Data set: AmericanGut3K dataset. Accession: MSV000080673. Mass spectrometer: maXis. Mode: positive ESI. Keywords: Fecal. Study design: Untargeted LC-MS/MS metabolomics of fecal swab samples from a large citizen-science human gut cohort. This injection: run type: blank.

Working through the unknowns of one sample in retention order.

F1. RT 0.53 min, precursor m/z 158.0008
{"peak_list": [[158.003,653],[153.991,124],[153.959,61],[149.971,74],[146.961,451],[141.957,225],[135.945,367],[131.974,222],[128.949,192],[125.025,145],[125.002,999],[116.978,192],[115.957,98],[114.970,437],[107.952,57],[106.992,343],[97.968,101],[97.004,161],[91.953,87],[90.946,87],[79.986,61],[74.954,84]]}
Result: Reads as inorganic or metal-containing ion.

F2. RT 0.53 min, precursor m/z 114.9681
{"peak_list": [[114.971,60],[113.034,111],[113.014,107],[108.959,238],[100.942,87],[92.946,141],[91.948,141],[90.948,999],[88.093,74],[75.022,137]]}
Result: Reads as inorganic or metal-containing ion.

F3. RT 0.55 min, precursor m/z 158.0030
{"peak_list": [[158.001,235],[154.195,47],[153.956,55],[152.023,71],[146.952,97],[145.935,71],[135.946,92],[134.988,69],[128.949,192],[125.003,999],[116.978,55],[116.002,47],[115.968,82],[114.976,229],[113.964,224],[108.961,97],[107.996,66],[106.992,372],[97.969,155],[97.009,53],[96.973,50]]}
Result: Reads as inorganic or metal-containing ion. A better scan would help confirm this.

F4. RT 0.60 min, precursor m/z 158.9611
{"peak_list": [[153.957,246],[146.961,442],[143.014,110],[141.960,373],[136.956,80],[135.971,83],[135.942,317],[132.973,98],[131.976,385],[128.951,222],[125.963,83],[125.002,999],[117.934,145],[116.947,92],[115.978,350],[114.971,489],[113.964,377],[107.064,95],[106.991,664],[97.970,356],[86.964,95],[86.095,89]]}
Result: Reads as inorganic or metal-containing ion.

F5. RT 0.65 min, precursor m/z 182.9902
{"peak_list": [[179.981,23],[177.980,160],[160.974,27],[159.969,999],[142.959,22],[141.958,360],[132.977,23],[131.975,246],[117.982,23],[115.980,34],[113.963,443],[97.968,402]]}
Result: Reads as inorganic or metal-containing ion.

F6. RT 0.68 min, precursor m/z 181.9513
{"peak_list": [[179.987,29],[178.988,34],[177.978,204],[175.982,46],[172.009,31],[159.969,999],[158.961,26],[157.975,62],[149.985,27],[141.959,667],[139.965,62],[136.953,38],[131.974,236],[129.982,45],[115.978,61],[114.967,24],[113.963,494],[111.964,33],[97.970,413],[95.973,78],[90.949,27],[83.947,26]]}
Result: Reads as inorganic or metal-containing ion.

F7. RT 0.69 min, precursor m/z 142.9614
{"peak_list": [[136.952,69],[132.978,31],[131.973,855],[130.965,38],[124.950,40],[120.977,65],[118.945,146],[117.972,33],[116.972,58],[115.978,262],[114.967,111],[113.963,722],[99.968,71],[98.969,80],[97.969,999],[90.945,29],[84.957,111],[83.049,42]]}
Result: Reads as inorganic or metal-containing ion.

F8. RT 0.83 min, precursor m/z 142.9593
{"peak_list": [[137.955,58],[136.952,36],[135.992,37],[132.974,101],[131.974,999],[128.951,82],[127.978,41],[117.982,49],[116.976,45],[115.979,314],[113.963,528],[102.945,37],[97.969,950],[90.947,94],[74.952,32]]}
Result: Reads as inorganic or metal-containing ion.

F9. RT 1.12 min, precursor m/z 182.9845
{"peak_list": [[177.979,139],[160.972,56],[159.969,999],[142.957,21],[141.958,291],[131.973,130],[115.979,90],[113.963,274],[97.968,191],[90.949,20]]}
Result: Reads as inorganic or metal-containing ion.

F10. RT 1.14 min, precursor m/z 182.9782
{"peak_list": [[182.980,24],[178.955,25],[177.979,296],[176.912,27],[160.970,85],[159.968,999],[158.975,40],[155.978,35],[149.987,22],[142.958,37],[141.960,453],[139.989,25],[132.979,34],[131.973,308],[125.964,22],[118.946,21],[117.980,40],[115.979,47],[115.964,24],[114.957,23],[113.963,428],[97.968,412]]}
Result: Reads as inorganic or metal-containing ion.

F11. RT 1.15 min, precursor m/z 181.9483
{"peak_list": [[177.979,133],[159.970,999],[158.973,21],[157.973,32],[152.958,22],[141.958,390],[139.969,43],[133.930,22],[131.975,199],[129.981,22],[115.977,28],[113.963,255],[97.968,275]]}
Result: Reads as inorganic or metal-containing ion.

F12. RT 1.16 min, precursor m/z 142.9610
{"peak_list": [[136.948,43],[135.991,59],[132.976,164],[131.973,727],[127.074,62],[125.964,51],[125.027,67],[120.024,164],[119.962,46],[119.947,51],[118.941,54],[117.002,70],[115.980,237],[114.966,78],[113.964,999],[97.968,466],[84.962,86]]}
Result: Reads as inorganic or metal-containing ion.

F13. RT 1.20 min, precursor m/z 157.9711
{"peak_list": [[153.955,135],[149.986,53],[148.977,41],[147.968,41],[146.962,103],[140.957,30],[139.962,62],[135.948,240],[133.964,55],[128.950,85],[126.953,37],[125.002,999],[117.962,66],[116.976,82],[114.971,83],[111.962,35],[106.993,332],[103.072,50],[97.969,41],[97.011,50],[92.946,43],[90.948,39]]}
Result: Reads as inorganic or metal-containing ion.

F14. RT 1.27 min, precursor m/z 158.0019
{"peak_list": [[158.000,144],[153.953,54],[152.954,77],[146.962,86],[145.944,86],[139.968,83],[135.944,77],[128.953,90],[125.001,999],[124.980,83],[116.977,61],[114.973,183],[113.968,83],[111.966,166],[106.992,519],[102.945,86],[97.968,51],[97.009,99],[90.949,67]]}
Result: Reads as inorganic or metal-containing ion. A better scan would help confirm this.

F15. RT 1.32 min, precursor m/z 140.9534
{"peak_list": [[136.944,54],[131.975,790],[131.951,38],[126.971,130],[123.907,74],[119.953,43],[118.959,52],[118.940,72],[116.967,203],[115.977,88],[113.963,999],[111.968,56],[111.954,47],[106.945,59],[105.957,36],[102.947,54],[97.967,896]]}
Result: Reads as inorganic or metal-containing ion.
